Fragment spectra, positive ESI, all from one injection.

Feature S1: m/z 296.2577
(296.2577,999)[C18H34NO2+ (precursor)] (86.0601,488)[C4H8NO+]
(278.2470,474)[C18H32NO+ (loss of H2O)] (98.0599,100)[C5H8NO+ (loss of C13H26O)]
(62.0605,100)[C2H8NO+] (179.1412,69)
(179.1326,54) (179.1500,53)
(179.1172,52) (135.0851,46)
(231.9566,41) (69.0702,41)[C5H9+]
(204.8381,40) (179.1028,39)
(169.2156,39) (155.0727,37)
(75.9850,35) (293.1266,34)
Result: Composition C18H34NO2+; not identified further. This scan alone may not settle the call. RT = 13.3 min

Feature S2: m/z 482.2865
(310.2733,999)[C19H36NO2+ (loss of C3H9O6P)] (86.0602,239)[C4H8NO+]
(292.2628,198)[C19H34NO+ (loss of C3H11O7P)] (304.0449,94)
(179.1183,91) (179.1340,81)
(179.1436,75)[C12H19O+] (169.2168,47)
(228.2006,46) (328.2850,46)
(179.1036,46) (163.1483,41)[C12H19+]
(116.8367,39) (304.7800,39)
(114.9432,38) (459.3965,38)
Result: Ion formula probably C22H45NO8P+. Likely class: Glycerophospholipids. RT = 13.3 min

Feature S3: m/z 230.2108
(100.0756,999)[C5H10NO+ (loss of C8H18O)] (62.0605,800)[C2H8NO+ (loss of C11H20O)]
(213.1594,88) (94.0022,84)
(123.9267,65) (155.0718,62)
(114.0907,61)[C6H12NO+ (loss of C7H16O)] (93.9927,60)
(68.9210,60) (173.1803,57)
(93.9986,56) (58.9928,55)
(170.0407,54) (50.0149,50)
(56.0114,46)
Result: Tentatively N-(2-hydroxyethyl)undecanamide, CCCCCCCCCCC(=O)NCCO or a related isomer (C13H27NO2, [M+H]+). Likely class: Organonitrogen compounds. RT = 13.3 min.
Ranked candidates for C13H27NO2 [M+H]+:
  N-(2-hydroxyethyl)undecanamide, CCCCCCCCCCC(=O)NCCO 59%
  2-aminoethyl undecanoate, CCCCCCCCCCC(=O)OCCN 6%
  something else 35%

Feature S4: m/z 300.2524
(62.0605,999)[C2H8NO+] (300.2527,224)[C17H34NO3+ (precursor)]
(282.2423,183)[C17H32NO2+ (loss of H2O)] (81.0702,81)[C6H9+]
(95.0855,69)[C7H11+] (226.8564,66)
(57.0704,65)[C4H9+] (109.1010,64)[C8H13+ (loss of C9H21NO3)]
(179.1437,59) (69.0704,55)[C5H9+]
(221.1893,55)[C15H25O+ (loss of C2H9NO2)] (179.1524,44)
(283.2264,43)[C17H31O3+ (loss of NH3)] (97.1014,42)[C7H13+]
(203.1788,41)[C15H23+ (loss of C2H11NO3)] (179.1206,38)
(179.1077,37) (123.1164,33)
Result: A weak lead: NAE 15:1;O, C17H33NO3, [M+H]+. RT = 13.4 min

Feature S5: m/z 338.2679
(62.0605,999)[C2H8NO+] (338.2680,456)[C20H36NO3+ (precursor)]
(320.2574,332)[C20H34NO2+ (loss of H2O)] (81.0700,103)[C6H9+]
(95.0855,91)[C7H11+] (217.1947,89)[C16H25+ (loss of C4H11NO3)]
(86.0601,83)[C4H8NO+] (151.0750,72)[C9H11O2+ (loss of C11H25NO)]
(123.0802,63)[C8H11O+] (67.0546,59)[C5H7+]
(259.2047,53)[C18H27O+ (loss of C2H9NO2)] (93.0698,53)[C7H9+]
(69.0701,51)[C5H9+] (107.0853,45)[C8H11+]
(135.1165,45)[C10H15+] (79.0544,44)[C6H7+]
(212.1280,44)[C11H18NO3+ (loss of C9H18)] (88.0393,37)
Result: A weak lead: NAE 18:3;O, C20H35NO3, [M+H]+. RT = 13.4 min

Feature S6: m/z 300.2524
(62.0605,999)[C2H8NO+] (300.2526,408)[C17H34NO3+ (precursor)]
(282.2419,105)[C17H32NO2+ (loss of H2O)] (81.0699,105)[C6H9+]
(203.1792,92)[C15H23+ (loss of C2H11NO3)] (97.1010,90)[C7H13+]
(95.0854,70)[C7H11+] (221.1895,66)[C15H25O+ (loss of C2H9NO2)]
(123.1164,65)[C9H15+ (loss of C8H19NO3)] (179.1560,55)
(69.0702,48)[C5H9+] (179.1481,44)
(121.1007,41)[C9H13+ (loss of C8H21NO3)] (109.1008,40)
(225.8726,39) (67.0545,36)
(111.1168,36) (179.1055,34)
Result: A weak lead: NAE 15:1;O, C17H33NO3, [M+H]+. RT = 13.4 min

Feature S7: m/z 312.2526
(62.0605,999)[C2H8NO+] (312.2527,312)[C18H34NO3+ (precursor)]
(294.2420,154)[C18H32NO2+ (loss of H2O)] (168.1016,109)[C9H14NO2+ (loss of C9H20O)]
(81.0700,109)[C6H9+] (135.1165,100)[C10H15+ (loss of C8H19NO3)]
(121.1009,90)[C9H13+ (loss of C9H21NO3)] (186.1120,85)[C9H16NO3+ (loss of C9H18)]
(69.0702,73)[C5H9+] (95.0856,65)[C7H11+]
(185.0705,64) (205.1948,62)[C15H25+ (loss of C3H9NO3)]
(67.0546,60)[C5H7+] (233.1898,48)[C16H25O+ (loss of C2H9NO2)]
(109.1009,47)[C8H13+] (107.0853,44)[C8H11+]
(93.0700,41)[C7H9+] (213.0654,40)
Result: A weak lead: NAE 16:2;O, C18H33NO3, [M+H]+. RT = 13.4 min

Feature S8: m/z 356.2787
(62.0605,999)[C2H8NO+] (338.2680,831)[C20H36NO3+ (loss of H2O)]
(320.2570,360)[C20H34NO2+ (loss of 2 H2O)] (356.2793,164)[C20H38NO4+ (precursor)]
(151.0748,109)[C9H11O2+] (179.1337,107)
(179.1429,102)[C12H19O+ (loss of C8H19NO3)] (304.0453,94)
(81.0702,90)[C6H9+] (179.0833,87)
(95.0856,85)[C7H11+] (94.0251,82)
(75.9818,82) (179.0983,80)
(67.0547,79)[C5H7+] (155.0651,67)
(265.9270,64) (159.1172,63)[C12H15+ (loss of C8H23NO4)]
Result: Likely formula C20H37NO4 ([M+H]+, ion C20H38NO4+). RT = 13.4 min

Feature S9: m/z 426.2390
(328.2628,999)[C22H34NO+ (loss of H3PO4)] (426.2394,324)[C22H37NO5P+ (precursor)]
(98.0600,142)[C5H8NO+] (142.0263,113)[C2H9NO4P+]
(243.2103,49)[C18H27+ (loss of C4H10NO5P)] (81.0702,45)[C6H9+]
(107.0855,44)[C8H11+] (67.0547,42)[C5H7+]
(304.0493,41) (95.0856,35)
(93.0700,35) (91.0545,33)
(79.0546,32) (225.1249,31)
Result: Likely formula C22H36NO5P ([M+H]+, ion C22H37NO5P+). RT = 13.5 min

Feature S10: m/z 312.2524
(62.0605,999)[C2H8NO+] (312.2530,281)[C18H34NO3+ (precursor)]
(294.2421,210)[C18H32NO2+ (loss of H2O)] (179.1180,148)
(179.1514,130) (186.1118,124)[C9H16NO3+ (loss of C9H18)]
(179.1420,124)[C12H19O+ (loss of C6H15NO2)] (168.1016,109)[C9H14NO2+ (loss of C9H20O)]
(123.9961,96) (179.1334,88)
(175.9194,82) (233.1890,81)[C16H25O+ (loss of C2H9NO2)]
(205.1941,74)[C15H25+ (loss of C3H9NO3)] (65.0828,72)
(85.8730,70) (150.0490,70)
(52.9563,61) (75.9781,55)
Result: Likely formula C18H33NO3 ([M+H]+, ion C18H34NO3+). RT = 13.5 min.
Ranked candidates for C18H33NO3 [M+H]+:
  CON(C)C(=O)CC1C(C)(O)CCC2C(C)(C)CCCC21C 34%
  CC1(C)CCCC2(C)CC(CC(=O)NCCO)C(C)(O)CC12 5%
  something else 61%

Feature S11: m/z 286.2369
(62.0605,999)[C2H8NO+] (268.2265,390)[C16H30NO2+ (loss of H2O)]
(223.0174,255) (179.1309,117)
(88.0395,110)[C3H6NO2+ (loss of C13H26O)] (286.2372,107)[C16H32NO3+ (precursor)]
(179.1395,88) (69.0702,76)[C5H9+]
(83.0857,73)[C6H11+] (95.0857,69)[C7H11+ (loss of C9H21NO3)]
(179.1184,69) (169.2161,62)
(135.0775,60) (100.9214,54)
(97.1013,53)[C7H13+ (loss of C9H19NO3)] (179.1045,52)
(155.0625,50) (184.8392,50)
Result: Likely formula C16H31NO3 ([M+H]+, ion C16H32NO3+). RT = 13.5 min.
Ranked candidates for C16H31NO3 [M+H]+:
  CCCCCCCC(=O)CCCCCC(=O)NCCO (in silico) 7%
  CCCCC(=O)CCCCCCCCC(=O)NCCO (in silico) 5%
  something else 88%

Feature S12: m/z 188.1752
(72.0811,999)[C4H10N+ (loss of C5H12N2O)] (100.0756,836)[C5H10NO+ (loss of C4H12N2)]
(188.1754,577)[C9H22N3O+ (precursor)] (171.1491,536)[C9H19N2O+ (loss of NH3)]
(114.0912,183)[C6H12NO+ (loss of C3H10N2)] (58.0657,138)[C3H8N+ (loss of C6H14N2O)]
(93.9691,72) (135.0792,64)
(115.8525,60) (93.9732,60)
(60.0448,59)[C2H6NO+ (loss of C7H16N2)]
Result: Likely N8-Acetylspermidine, CC(=O)NCCCCNCCCN or a close isomer (C9H21N3O, [M+H]+). Likely class: Carboximidic acids and derivatives. RT = 13.6 min.
Ranked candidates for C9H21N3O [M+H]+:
  N1-Acetylspermidine, CC(=O)NCCCNCCCCN 30%
  N8-Acetylspermidine, CC(=O)NCCCCNCCCN 6%
  something else 64%

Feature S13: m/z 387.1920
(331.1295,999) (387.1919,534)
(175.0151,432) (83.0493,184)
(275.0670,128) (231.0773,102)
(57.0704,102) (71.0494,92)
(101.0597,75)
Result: Ion formula probably C21H27N2O5+. RT = 13.6 min

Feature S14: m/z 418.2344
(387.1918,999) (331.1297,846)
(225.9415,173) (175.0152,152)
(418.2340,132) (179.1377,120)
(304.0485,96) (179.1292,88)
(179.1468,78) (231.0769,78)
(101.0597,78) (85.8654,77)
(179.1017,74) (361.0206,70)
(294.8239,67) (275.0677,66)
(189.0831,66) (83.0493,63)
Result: Losses from the precursor: CH5N to 387.1918. Candidate ion formulas, none certain: C20H37NO6P+ (score 0.53, explains 45%). Top candidate: [M+H]+ of C20H36NO6P. If C20H37NO6P+: peaks explained: 387.1918 C19H32O6P+, 331.1297 C15H24O6P+, 275.0677 C11H16O6P+, 231.0769 C10H16O4P+, 175.0152 C6H8O4P+, 101.0597 C5H9O2+, 83.0493 C5H7O+. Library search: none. RT = 13.6 min

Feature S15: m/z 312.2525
(62.0605,999)[C2H8NO+] (312.2520,292)[C18H34NO3+ (precursor)]
(294.2415,218)[C18H32NO2+ (loss of H2O)] (81.0700,81)[C6H9+]
(304.0499,81) (224.7772,73)
(179.1467,71) (57.0703,63)[C4H9+]
(95.0856,55)[C7H11+] (179.1557,48)
(224.7661,44) (179.0964,43)
(109.1004,42)[C8H13+] (85.8666,39)
(109.8589,38) (68.9131,38)
(220.9650,38) (276.8582,37)
Result: Likely formula C18H33NO3 ([M+H]+, ion C18H34NO3+). This scan alone may not settle the call. RT = 13.6 min.
Ranked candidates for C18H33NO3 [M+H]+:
  CON(C)C(=O)CC1C(C)(O)CCC2C(C)(C)CCCC21C 27%
  CC1(C)CCCC2(C)CC(CC(=O)NCCO)C(C)(O)CC12 4%
  something else 69%

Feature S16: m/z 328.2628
(328.2626,999)[C22H34NO+ (precursor)] (98.0600,169)[C5H8NO+]
(304.0500,107) (179.1434,102)[C12H19O+ (loss of C10H15N)]
(93.0698,88)[C7H9+] (67.0546,81)[C5H7+]
(121.1007,81)[C9H13+] (79.0542,71)[C6H7+]
(119.0854,68)[C9H11+] (179.1064,65)
(62.0605,64)[C2H8NO+] (179.1281,54)
(285.9154,52) (179.0948,51)
(91.0541,50)[C7H7+] (179.1202,50)
(95.0855,50)[C7H11+] (81.0701,48)[C6H9+]
Result: Ion formula probably C22H34NO+. RT = 13.6 min

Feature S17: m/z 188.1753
(72.0810,999)[C4H10N+ (loss of C5H12N2O)] (100.0756,599)[C5H10NO+ (loss of C4H12N2)]
(188.1753,450)[C9H22N3O+ (precursor)] (171.1487,420)[C9H19N2O+ (loss of NH3)]
(114.0911,161)[C6H12NO+ (loss of C3H10N2)] (58.0656,133)[C3H8N+ (loss of C6H14N2O)]
(155.0733,64) (177.2088,57)
(95.8807,53) (163.9486,51)
Result: Likely N8-Acetylspermidine, CC(=O)NCCCCNCCCN or a close isomer (C9H21N3O, [M+H]+). Likely class: Carboximidic acids and derivatives. RT = 13.6 min.
Ranked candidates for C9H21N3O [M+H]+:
  N1-Acetylspermidine, CC(=O)NCCCNCCCCN 30%
  N8-Acetylspermidine, CC(=O)NCCCCNCCCN 6%
  something else 64%

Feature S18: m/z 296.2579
(296.2576,999)[C18H34NO2+ (precursor)] (86.0602,568)[C4H8NO+]
(278.2474,436)[C18H32NO+ (loss of H2O)] (62.0605,156)[C2H8NO+]
(98.0600,111)[C5H8NO+ (loss of C13H26O)] (179.1458,108)
(228.2905,95) (179.1543,79)
(95.0855,65)[C7H11+] (123.8827,62)
(93.9771,60) (224.2477,52)
(135.1481,50) (278.2834,48)
(53.9198,48) (86.9551,47)
(142.1836,45) (66.8945,44)
Result: Composition C18H34NO2+; not identified further. This scan alone may not settle the call. RT = 13.7 min

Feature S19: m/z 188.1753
(72.0810,999)[C4H10N+ (loss of C5H12N2O)] (100.0756,717)[C5H10NO+ (loss of C4H12N2)]
(171.1489,545)[C9H19N2O+ (loss of NH3)] (188.1752,391)[C9H22N3O+ (precursor)]
(114.0912,221)[C6H12NO+ (loss of C3H10N2)] (58.0656,125)[C3H8N+ (loss of C6H14N2O)]
(179.1063,100) (155.0695,77)
(179.1445,76) (179.1644,69)
(112.1121,64)[C7H14N+ (loss of C2H8N2O)] (123.9173,60)
(89.9481,58) (85.8637,57)
(179.1216,57) (69.0794,55)
(123.9228,51) (129.9971,50)
Result: [M+H]+ of C9H21N3O; best candidate, uncertain: N1-Acetylspermidine, CC(=O)NCCCNCCCCN. Likely class: Carboximidic acids and derivatives. RT = 13.7 min.
Ranked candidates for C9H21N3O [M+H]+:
  N1-Acetylspermidine, CC(=O)NCCCNCCCCN 51%
  something else 49%

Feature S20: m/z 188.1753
(72.0811,999)[C4H10N+ (loss of C5H12N2O)] (100.0756,636)[C5H10NO+ (loss of C4H12N2)]
(171.1489,488)[C9H19N2O+ (loss of NH3)] (188.1752,439)[C9H22N3O+ (precursor)]
(114.0913,234)[C6H12NO+ (loss of C3H10N2)] (117.1019,144)[C5H13N2O+ (loss of C4H9N)]
(179.1254,116) (58.0656,112)[C3H8N+ (loss of C6H14N2O)]
(123.9113,63) (179.1342,59)
(112.1118,58)[C7H14N+ (loss of C2H8N2O)] (155.0806,57)
(93.9954,57) (186.1846,54)
(123.9035,51) (93.9906,51)
(171.8823,50)
Result: Likely N8-Acetylspermidine, CC(=O)NCCCCNCCCN or a close isomer (C9H21N3O, [M+H]+). Likely class: Carboximidic acids and derivatives. RT = 13.7 min.
Ranked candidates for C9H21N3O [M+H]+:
  N1-Acetylspermidine, CC(=O)NCCCNCCCCN 30%
  N8-Acetylspermidine, CC(=O)NCCCCNCCCN 6%
  something else 64%

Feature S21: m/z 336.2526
(62.0605,999)[C2H8NO+] (336.2525,371)[C20H34NO3+ (precursor)]
(318.2420,226)[C20H32NO2+ (loss of H2O)] (179.1423,137)[C12H19O+ (loss of C8H15NO2)]
(179.1015,119) (179.1506,109)
(215.1793,108)[C16H23+ (loss of C4H11NO3)] (145.1009,106)[C11H13+ (loss of C9H21NO3)]
(135.1161,102)[C10H15+] (257.1893,101)[C18H25O+ (loss of C2H9NO2)]
(212.2423,78) (179.8524,74)
(149.8125,68) (298.0070,65)
(70.9936,60) (65.9973,59)[C3NO+]
Result: Likely formula C20H33NO3 ([M+H]+, ion C20H34NO3+). RT = 13.7 min

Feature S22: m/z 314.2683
(62.0605,999)[C2H8NO+] (296.2578,307)[C18H34NO2+ (loss of H2O)]
(314.2680,156)[C18H36NO3+ (precursor)] (81.0699,49)[C6H9+]
(69.0702,41)[C5H9+] (179.1422,40)
(57.0703,38) (95.0855,37)
(109.1009,36) (297.2419,33)
(179.1336,31)
Result: Likely formula C18H35NO3 ([M+H]+, ion C18H36NO3+). Likely class: Organonitrogen compounds. RT = 13.8 min

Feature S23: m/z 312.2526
(62.0605,999)[C2H8NO+] (312.2525,147)[C18H34NO3+ (precursor)]
(294.2422,123)[C18H32NO2+ (loss of H2O)] (88.0394,97)[C3H6NO2+]
(81.0700,91)[C6H9+] (95.0855,87)[C7H11+]
(67.0546,83)[C5H7+] (233.1891,49)[C16H25O+ (loss of C2H9NO2)]
(93.0698,46)[C7H9+] (191.1790,44)[C14H23+ (loss of C4H11NO3)]
(121.1009,42)[C9H13+ (loss of C9H21NO3)] (109.1010,41)[C8H13+]
(107.0853,39) (215.1790,37)
(149.1321,37) (135.1163,36)
Result: A weak lead: NAE 16:2;O, C18H33NO3, [M+H]+. RT = 13.8 min

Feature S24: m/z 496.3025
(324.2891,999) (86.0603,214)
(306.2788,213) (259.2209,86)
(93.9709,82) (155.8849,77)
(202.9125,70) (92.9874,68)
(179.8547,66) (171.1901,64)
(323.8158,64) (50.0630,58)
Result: By mass alone: 86.0603 C4H8NO+. Candidate ion formulas, none certain: C23H47NO8P+ (score 0.42, explains 45%). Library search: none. RT = 13.9 min

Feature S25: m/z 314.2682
(62.0605,999)[C2H8NO+] (296.2578,304)[C18H34NO2+ (loss of H2O)]
(314.2681,196)[C18H36NO3+ (precursor)] (173.1727,49)
(81.0701,45)[C6H9+] (297.2417,43)[C18H33O3+ (loss of NH3)]
(172.1690,43)[C10H22NO+ (loss of C8H14O2)] (69.0702,39)
(57.0704,36) (95.0856,35)
(225.0554,31)
Result: Likely formula C18H35NO3 ([M+H]+, ion C18H36NO3+). Likely class: Organonitrogen compounds. RT = 13.9 min

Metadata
Run type: pooled QC
Method: positive ionization, MS/MS, C18 HPLC-HRMS
Project: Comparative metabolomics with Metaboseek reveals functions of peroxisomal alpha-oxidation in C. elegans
Keywords: metabolomics, C. elegans, alpha-oxidation, beta-oxidation, peroxisome, comparative
Accession: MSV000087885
